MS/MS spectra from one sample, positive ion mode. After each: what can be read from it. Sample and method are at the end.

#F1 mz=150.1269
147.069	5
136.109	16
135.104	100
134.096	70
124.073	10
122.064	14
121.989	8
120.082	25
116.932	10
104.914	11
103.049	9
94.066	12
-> Tentative composition C10H16N+. This scan alone may not settle the call. Estimated probability 0.82. RT = 165 s.
Assigned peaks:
94.066 C6H8N+ (C4H8 lost)
120.082 C8H10N+ (C2H6 lost)
134.096 C9H12N+ (CH4 lost)

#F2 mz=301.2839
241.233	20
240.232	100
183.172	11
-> [M+H]+ of C17H36N2O2; a weak lead is lauramidopropyl dimethylamine oxide, CCCCCCCCCCCC(=O)NCCC[N+](C)(C)[O-] or something close to it. Estimated probability 0.57. RT = 307 s.
Possible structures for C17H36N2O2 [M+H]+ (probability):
0.57 lauramidopropyl dimethylamine oxide, CCCCCCCCCCCC(=O)NCCC[N+](C)(C)[O-]
0.43 not listed
Assigned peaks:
183.172 C12H23O+
240.232 C15H30NO+ (C2H7NO lost)

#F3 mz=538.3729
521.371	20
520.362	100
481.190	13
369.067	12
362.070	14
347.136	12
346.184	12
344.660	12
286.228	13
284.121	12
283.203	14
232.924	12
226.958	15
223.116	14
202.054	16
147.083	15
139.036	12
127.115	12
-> Tentative composition C30H52NO7+. Much of the strong signal is not assigned to this ion. RT = 316 s

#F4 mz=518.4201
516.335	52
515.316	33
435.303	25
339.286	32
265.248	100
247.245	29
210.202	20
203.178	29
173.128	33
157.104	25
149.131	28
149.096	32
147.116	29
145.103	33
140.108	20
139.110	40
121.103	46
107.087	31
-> Tentative composition C32H56NO4+. Much of the strong signal is not assigned to this ion. RT = 403 s

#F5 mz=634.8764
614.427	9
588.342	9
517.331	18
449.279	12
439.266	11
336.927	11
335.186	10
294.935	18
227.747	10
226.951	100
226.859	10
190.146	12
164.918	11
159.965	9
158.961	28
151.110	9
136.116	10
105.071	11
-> Reads as inorganic or metal-containing ion. This scan alone may not settle the call. Estimated probability 0.78. RT = 545 s

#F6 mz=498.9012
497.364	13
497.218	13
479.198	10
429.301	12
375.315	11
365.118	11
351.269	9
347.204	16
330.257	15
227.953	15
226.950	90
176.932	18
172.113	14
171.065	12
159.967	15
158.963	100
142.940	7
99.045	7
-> Reads as inorganic or metal-containing ion. This scan alone may not settle the call. Estimated probability 0.72. RT = 546 s

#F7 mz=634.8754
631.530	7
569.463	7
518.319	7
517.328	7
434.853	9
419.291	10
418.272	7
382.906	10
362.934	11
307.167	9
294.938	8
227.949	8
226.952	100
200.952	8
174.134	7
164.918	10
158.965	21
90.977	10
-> Reads as inorganic or metal-containing ion. This scan alone may not settle the call. Estimated probability 0.78. RT = 546 s

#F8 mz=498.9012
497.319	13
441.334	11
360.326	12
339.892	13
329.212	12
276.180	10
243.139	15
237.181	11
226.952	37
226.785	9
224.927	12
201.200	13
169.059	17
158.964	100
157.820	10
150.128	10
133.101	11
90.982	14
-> Reads as inorganic or metal-containing ion. This scan alone may not settle the call. Estimated probability 0.77. RT = 548 s

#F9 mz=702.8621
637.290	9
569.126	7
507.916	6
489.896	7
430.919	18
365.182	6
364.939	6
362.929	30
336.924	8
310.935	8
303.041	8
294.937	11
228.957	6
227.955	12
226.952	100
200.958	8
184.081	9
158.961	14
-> Probably not a sample metabolite as such: salt cluster ion, C7H14O21P2Na9+. This scan alone may not settle the call. Estimated probability 0.78. RT = 559 s

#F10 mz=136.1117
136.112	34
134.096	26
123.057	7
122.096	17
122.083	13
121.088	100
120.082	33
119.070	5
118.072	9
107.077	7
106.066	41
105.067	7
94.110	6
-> Ion formula C9H14N+; adduct and structure open. Class: Pyridines and derivatives. This scan alone may not settle the call. Estimated probability 0.98. RT = 578 s.
Assigned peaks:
106.066 C7H8N+ (C2H6 lost)
120.082 C8H10N+ (CH4 lost)
122.096 C8H12N+ (CH2 lost)
136.112 precursor

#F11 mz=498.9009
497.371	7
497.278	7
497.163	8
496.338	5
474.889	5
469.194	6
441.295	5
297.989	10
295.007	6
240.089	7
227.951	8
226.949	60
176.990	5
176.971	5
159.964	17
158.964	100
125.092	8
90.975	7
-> Reads as inorganic or metal-containing ion. Estimated probability 0.80. RT = 578 s

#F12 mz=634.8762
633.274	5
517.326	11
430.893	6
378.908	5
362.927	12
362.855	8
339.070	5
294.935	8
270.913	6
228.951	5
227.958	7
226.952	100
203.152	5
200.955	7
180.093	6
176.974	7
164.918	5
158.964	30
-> Reads as inorganic or metal-containing ion. This scan alone may not settle the call. Estimated probability 0.78. RT = 578 s

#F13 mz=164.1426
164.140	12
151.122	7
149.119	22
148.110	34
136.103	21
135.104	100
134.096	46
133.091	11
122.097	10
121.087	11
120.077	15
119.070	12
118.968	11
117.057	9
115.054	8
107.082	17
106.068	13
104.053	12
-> Ion C11H18N+, likely [M+H]+ of C11H17N; structure open. Class: Pyridines and derivatives. This scan alone may not settle the call. Estimated probability 0.91. RT = 580 s.
Assigned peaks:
122.097 C8H12N+ (C3H6 lost)
134.096 C9H12N+ (C2H6 lost)
148.110 C10H14N+ (CH4 lost)

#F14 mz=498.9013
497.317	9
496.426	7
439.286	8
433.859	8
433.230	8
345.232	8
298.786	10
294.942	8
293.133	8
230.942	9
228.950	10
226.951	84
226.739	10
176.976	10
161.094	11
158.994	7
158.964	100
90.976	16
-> Reads as inorganic or metal-containing ion. This scan alone may not settle the call. Estimated probability 0.78. RT = 581 s

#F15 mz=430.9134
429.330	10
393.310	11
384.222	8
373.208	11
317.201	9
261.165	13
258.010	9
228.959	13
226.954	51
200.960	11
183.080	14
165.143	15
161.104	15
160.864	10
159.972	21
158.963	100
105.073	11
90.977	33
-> Reads as inorganic or metal-containing ion. This scan alone may not settle the call. Estimated probability 0.75. RT = 585 s

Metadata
Species named by the depositors: Scleractinia
Mass spectrometer: maXis
Preparation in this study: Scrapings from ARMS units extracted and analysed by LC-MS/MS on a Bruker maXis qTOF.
Sample metadata: setting: coral reef with pH gradient, Papua New Guinea; method: maXis qTOF LC-MS; material: ARMS unit scrapings
Project: Papua New Guinea pH gradient ARMS
Repository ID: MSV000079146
